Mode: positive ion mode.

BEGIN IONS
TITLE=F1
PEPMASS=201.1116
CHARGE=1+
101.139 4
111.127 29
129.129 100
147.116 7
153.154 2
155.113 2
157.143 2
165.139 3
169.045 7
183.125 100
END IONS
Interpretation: Ion formula probably C10H17O4+. A better scan would help confirm this. Some main peaks are unassigned, so the spectrum may be mixed. tR 6.2 min.

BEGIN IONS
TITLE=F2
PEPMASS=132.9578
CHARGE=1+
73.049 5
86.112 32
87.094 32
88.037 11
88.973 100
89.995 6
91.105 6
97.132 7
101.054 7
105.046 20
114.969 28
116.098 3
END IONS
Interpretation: Reads as inorganic or metal-containing ion. A better scan would help confirm this. tR 6.2 min.

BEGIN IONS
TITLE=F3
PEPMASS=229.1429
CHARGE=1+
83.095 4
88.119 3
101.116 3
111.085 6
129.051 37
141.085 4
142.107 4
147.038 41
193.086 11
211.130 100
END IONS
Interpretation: Composition C12H21O4+; not identified further. A better scan would help confirm this. tR 6.2 min.

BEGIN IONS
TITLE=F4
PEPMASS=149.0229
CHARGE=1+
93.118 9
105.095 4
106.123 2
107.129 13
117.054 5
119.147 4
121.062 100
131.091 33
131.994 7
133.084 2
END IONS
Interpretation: Ion formula probably C8H5O3+. A better scan would help confirm this. Some main peaks are unassigned, so the spectrum may be mixed. tR 6.2 min.

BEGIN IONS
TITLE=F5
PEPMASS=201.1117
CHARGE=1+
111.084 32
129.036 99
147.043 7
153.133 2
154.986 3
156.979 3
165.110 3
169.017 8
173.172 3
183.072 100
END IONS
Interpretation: Ion formula probably C10H17O4+. A better scan would help confirm this. Some main peaks are unassigned, so the spectrum may be mixed. tR 6.2 min.

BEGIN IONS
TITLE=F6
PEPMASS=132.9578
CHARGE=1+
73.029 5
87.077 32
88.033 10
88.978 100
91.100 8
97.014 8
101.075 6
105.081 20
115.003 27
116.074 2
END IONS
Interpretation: Reads as inorganic or metal-containing ion. A better scan would help confirm this. tR 6.2 min.

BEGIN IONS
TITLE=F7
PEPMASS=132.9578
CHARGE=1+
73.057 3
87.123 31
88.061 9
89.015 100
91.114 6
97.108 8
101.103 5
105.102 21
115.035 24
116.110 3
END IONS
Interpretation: Reads as inorganic or metal-containing ion. A better scan would help confirm this. tR 6.2 min.

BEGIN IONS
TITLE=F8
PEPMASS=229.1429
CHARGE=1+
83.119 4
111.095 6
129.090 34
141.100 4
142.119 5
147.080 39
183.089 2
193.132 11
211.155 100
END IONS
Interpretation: Ion formula probably C12H21O4+. A better scan would help confirm this. Some main peaks are unassigned, so the spectrum may be mixed. tR 6.3 min.

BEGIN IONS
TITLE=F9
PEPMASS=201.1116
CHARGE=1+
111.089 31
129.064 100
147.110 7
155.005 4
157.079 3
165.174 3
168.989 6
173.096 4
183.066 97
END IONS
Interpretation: Ion formula probably C10H17O4+. A better scan would help confirm this. Some main peaks are unassigned, so the spectrum may be mixed. tR 6.3 min.

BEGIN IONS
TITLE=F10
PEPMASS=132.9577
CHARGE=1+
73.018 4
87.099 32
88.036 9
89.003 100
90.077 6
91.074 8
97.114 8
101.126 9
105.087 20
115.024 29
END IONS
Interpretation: Reads as inorganic or metal-containing ion. A better scan would help confirm this. tR 6.3 min.

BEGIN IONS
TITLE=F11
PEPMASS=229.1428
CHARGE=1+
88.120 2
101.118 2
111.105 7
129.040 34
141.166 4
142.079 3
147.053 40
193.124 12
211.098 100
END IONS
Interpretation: Composition C12H21O4+; not identified further. A better scan would help confirm this. Some main peaks are unassigned, so the spectrum may be mixed. tR 6.3 min.

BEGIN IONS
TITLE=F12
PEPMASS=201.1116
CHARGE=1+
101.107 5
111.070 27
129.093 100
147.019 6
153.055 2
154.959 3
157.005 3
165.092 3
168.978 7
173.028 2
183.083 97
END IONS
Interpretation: Ion formula probably C10H17O4+. A better scan would help confirm this. Some main peaks are unassigned, so the spectrum may be mixed. tR 6.3 min.

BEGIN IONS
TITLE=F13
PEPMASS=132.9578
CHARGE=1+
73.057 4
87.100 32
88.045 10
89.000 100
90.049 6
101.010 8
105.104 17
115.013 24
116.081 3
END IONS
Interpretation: Reads as inorganic or metal-containing ion. A better scan would help confirm this. tR 6.3 min.

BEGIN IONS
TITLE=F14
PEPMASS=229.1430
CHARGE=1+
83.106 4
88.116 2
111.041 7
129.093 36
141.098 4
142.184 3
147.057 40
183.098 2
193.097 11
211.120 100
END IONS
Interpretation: Composition C12H21O4+; not identified further. A better scan would help confirm this. Some main peaks are unassigned, so the spectrum may be mixed. tR 6.3 min.

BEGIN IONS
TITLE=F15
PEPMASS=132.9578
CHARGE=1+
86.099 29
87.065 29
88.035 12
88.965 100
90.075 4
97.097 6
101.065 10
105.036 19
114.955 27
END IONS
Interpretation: Reads as inorganic or metal-containing ion. A better scan would help confirm this. tR 6.3 min.

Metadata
Species: Homo sapiens
MS platform: LTQ Orbitrap Velos (Thermo Scientific)
Material: maternal plasma
Dataset: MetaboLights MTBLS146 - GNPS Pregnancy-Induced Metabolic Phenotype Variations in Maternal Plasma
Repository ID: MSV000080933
